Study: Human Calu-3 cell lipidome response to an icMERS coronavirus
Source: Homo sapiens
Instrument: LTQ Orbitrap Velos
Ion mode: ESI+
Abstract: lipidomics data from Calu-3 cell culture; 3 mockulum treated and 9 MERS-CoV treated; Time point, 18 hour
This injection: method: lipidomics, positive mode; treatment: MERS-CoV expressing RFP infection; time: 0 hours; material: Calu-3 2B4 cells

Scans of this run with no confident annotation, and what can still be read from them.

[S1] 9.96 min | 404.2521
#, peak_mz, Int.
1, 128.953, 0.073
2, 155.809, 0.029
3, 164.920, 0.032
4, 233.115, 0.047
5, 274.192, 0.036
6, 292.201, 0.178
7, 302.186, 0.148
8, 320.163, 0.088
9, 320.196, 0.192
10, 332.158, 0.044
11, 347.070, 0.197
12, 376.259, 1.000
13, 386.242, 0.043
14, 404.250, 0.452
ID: Tentative composition C22H34N3O4+.
Fragment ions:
292.201 = C16H26N3O2+
302.186 = C17H24N3O2+
320.196 = C17H26N3O3+ loss of C5H8O
376.259 = C21H34N3O3+ loss of CO
386.242 = C22H32N3O3+ loss of H2O
404.250 = C22H34N3O4+ (precursor)

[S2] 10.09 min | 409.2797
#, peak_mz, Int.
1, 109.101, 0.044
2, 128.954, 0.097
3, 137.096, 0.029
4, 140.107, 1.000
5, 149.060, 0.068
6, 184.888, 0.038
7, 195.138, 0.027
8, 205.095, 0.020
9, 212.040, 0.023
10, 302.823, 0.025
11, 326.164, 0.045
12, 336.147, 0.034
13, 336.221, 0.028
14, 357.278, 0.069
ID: Tentative composition C21H37N4O4+. Another ion of the same compound would help confirm this.
Fragment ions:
109.101 = C8H13+
140.107 = C8H14NO+
149.060 = C9H9O2+

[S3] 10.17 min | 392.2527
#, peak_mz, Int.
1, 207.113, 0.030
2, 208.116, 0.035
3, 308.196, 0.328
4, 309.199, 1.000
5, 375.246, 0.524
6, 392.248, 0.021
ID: Ion formula C21H34N3O4+; adduct and structure open. This scan alone may not settle the call. Much of the strong signal is not assigned to this ion.

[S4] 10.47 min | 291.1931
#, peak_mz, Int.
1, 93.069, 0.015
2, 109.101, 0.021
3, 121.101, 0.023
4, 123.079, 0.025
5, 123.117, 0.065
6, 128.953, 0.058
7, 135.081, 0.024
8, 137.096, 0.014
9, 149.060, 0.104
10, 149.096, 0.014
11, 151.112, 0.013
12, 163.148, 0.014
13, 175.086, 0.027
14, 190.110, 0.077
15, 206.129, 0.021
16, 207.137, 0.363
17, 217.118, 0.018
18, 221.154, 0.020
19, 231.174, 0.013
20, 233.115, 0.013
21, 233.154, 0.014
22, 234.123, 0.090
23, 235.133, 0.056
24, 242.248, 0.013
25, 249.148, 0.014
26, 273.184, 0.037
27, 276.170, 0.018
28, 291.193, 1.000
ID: Neutral losses: H2O to 273.184. Fragments with one fitting formula: 123.117 C9H15+, 121.101 C9H13+, 109.101 C8H13+.

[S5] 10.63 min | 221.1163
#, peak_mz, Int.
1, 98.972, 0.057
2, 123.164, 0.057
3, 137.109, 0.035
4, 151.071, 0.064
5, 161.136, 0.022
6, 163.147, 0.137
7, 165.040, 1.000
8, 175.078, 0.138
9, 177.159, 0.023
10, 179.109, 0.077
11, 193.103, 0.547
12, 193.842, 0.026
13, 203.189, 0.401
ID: Ion formula C13H17O3+; adduct and structure open. This scan alone may not settle the call. Much of the strong signal is not assigned to this ion.

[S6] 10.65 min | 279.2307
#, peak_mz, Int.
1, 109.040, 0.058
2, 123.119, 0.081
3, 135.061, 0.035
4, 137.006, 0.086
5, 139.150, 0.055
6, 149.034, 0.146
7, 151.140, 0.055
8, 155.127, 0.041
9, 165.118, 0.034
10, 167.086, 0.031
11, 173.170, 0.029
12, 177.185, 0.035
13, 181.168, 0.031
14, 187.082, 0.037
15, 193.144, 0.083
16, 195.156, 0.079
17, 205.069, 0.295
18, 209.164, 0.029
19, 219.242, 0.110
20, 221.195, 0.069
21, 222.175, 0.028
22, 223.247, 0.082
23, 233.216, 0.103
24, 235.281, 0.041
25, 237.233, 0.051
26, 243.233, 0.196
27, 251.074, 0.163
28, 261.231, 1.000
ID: Tentative composition C18H31O2+. Much of the strong signal is not assigned to this ion.

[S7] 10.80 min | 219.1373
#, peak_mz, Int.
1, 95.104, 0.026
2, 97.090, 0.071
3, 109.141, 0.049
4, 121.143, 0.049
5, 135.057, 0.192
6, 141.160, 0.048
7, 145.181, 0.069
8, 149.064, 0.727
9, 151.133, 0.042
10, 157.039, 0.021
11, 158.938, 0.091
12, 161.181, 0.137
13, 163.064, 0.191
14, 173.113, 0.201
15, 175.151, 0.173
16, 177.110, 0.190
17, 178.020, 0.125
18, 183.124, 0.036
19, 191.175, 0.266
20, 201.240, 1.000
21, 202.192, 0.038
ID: Ion formula C14H19O2+; adduct and structure open. This scan alone may not settle the call. Much of the strong signal is not assigned to this ion.

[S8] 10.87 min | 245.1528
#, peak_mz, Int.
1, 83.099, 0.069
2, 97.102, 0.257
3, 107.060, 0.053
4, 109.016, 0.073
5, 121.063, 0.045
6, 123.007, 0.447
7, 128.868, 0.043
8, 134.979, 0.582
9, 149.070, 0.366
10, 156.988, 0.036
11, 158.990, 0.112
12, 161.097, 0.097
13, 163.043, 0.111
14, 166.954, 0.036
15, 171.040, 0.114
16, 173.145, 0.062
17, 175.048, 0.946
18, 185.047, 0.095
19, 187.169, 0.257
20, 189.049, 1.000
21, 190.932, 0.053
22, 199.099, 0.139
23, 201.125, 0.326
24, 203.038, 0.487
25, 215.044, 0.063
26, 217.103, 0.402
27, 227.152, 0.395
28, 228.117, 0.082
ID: Ion formula C16H21O2+; adduct and structure open. This scan alone may not settle the call. Much of the strong signal is not assigned to this ion.

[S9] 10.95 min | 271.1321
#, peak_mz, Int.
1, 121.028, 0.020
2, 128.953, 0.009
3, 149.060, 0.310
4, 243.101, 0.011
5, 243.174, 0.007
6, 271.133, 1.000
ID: [M+H]+ of C17H18O3, probably bis(4-ethoxyphenyl)methanone, CCOc1ccc(C(=O)c2ccc(OCC)cc2)cc1. Likely class: Benzene and substituted derivatives.
Candidates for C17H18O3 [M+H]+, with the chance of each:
0.75 bis(4-ethoxyphenyl)methanone, CCOc1ccc(C(=O)c2ccc(OCC)cc2)cc1
0.03 bis(3-ethyl-4-hydroxyphenyl)methanone, CCc1cc(C(=O)c2ccc(O)c(CC)c2)ccc1O
0.22 not listed
Fragment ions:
121.028 = C7H5O2+
149.060 = C9H9O2+
271.133 = C17H19O3+ (precursor)

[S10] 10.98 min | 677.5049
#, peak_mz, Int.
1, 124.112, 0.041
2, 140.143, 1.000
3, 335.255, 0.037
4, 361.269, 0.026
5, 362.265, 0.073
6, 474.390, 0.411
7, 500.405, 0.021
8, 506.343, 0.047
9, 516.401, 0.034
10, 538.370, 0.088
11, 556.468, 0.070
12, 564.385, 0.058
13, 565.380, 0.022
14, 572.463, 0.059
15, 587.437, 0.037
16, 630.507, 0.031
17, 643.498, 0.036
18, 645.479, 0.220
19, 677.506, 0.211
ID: Tentative formulas, best first: C37H70N2NaO7+, score 0.13. Neutral losses: CH4O to 645.479. Fragments with one fitting formula: 140.143 C9H18N+.

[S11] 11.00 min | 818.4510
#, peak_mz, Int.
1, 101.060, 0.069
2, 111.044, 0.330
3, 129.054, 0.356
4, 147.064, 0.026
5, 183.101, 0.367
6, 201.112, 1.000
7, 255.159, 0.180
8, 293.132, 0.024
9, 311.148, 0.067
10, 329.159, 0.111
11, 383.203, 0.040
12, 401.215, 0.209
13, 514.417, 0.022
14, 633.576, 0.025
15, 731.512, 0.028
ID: Tentatively O=C1CCCCC(=O)OCCCCOC(=O)CCCCC(=O)OCCCCOC(=O)CCCCC(=O)OCCCCOC(=O)CCCCC(=O)OCCCCO1 (C40H64O16, [M+NH4]+).
Candidates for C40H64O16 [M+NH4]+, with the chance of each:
0.60 O=C1CCCCC(=O)OCCCCOC(=O)CCCCC(=O)OCCCCOC(=O)CCCCC(=O)OCCCCOC(=O)CCCCC(=O)OCCCCO1
0.40 not listed
Fragment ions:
101.060 = C5H9O2+
111.044 = C6H7O2+
129.054 = C6H9O3+
183.101 = C10H15O3+
201.112 = C10H17O4+
255.159 = C14H23O4+
311.148 = C16H23O6+
329.159 = C16H25O7+
401.215 = C20H33O8+

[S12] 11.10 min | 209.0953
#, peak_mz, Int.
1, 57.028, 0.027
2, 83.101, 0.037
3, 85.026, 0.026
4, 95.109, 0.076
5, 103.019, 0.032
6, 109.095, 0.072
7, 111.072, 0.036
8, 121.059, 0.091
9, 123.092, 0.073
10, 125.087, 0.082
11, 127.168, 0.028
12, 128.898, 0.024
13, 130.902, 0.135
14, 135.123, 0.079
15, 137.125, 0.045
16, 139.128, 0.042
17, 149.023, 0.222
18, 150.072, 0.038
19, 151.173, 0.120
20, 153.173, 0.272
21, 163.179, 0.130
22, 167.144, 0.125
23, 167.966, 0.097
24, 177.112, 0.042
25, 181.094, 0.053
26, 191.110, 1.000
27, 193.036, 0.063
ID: Ion formula C15H13O+; adduct and structure open. This scan alone may not settle the call. Much of the strong signal is not assigned to this ion.

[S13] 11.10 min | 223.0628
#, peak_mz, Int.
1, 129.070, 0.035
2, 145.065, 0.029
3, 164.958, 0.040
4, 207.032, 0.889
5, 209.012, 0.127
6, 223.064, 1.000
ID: Reads as siloxane background ion.

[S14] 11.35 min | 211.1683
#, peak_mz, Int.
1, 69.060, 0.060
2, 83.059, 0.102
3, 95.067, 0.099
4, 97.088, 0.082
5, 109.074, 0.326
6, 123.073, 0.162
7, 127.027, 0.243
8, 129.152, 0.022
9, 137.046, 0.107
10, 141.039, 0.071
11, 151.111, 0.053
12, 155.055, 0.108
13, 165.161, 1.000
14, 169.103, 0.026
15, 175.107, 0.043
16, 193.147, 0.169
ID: Ion formula C13H23O2+; adduct and structure open. This scan alone may not settle the call. Much of the strong signal is not assigned to this ion.

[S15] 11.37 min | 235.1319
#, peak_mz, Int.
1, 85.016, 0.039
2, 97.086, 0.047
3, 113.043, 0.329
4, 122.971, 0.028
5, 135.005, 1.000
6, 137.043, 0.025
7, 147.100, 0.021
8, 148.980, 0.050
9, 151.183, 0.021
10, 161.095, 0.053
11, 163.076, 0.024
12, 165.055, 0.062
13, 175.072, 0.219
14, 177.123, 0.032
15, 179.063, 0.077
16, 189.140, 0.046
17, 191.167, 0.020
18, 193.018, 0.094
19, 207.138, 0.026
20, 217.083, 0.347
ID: Ion formula C14H19O3+; adduct and structure open. This scan alone may not settle the call. Much of the strong signal is not assigned to this ion.

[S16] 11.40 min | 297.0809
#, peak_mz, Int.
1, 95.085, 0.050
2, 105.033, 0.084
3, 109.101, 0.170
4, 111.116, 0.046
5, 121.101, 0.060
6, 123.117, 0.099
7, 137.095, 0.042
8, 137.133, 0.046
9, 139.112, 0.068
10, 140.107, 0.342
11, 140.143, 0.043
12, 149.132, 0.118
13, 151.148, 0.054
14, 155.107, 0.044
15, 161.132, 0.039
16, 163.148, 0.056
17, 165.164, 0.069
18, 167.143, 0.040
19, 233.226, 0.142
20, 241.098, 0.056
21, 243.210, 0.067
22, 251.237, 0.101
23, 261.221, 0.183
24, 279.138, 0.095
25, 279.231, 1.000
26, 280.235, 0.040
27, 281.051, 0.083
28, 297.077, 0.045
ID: Fragments with one fitting formula: 139.112 C9H15O+, 121.101 C9H13+, 95.085 C7H11+.

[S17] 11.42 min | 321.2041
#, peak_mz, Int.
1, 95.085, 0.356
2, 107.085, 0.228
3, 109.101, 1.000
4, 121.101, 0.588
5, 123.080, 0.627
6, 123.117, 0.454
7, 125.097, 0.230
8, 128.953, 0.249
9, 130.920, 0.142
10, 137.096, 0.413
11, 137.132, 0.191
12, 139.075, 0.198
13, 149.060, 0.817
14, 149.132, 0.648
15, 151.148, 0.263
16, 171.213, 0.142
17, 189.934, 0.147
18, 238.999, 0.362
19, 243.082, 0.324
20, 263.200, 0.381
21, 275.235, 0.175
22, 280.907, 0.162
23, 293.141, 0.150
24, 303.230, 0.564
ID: Ion C19H29O4+, likely [M+H]+ of C19H28O4; structure open.
Fragment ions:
95.085 = C7H11+
107.085 = C8H11+
109.101 = C8H13+
121.101 = C9H13+
123.080 = C8H11O+
123.117 = C9H15+
125.097 = C8H13O+
137.096 = C9H13O+
137.132 = C10H17+
139.075 = C8H11O2+
149.060 = C9H9O2+
149.132 = C11H17+
151.148 = C11H19+
263.200 = C17H27O2+ loss of C2H2O2

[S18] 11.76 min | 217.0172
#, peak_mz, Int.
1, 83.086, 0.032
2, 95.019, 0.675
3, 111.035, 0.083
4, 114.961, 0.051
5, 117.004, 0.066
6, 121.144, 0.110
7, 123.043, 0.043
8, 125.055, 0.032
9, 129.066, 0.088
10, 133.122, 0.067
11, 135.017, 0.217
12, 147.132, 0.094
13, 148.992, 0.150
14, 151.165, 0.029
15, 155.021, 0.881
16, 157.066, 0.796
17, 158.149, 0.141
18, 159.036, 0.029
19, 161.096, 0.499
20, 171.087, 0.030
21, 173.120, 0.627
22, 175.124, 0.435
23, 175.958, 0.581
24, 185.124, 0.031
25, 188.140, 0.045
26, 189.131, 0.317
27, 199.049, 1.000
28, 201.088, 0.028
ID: No annotation.

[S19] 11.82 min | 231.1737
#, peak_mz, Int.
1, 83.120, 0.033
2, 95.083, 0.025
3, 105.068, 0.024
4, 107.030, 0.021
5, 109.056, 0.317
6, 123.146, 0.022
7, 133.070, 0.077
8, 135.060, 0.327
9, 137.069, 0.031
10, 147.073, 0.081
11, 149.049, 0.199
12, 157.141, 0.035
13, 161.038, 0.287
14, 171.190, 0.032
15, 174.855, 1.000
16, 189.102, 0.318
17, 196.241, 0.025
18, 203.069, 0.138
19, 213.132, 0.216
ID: Ion formula C16H23O+; adduct and structure open. This scan alone may not settle the call. Much of the strong signal is not assigned to this ion.
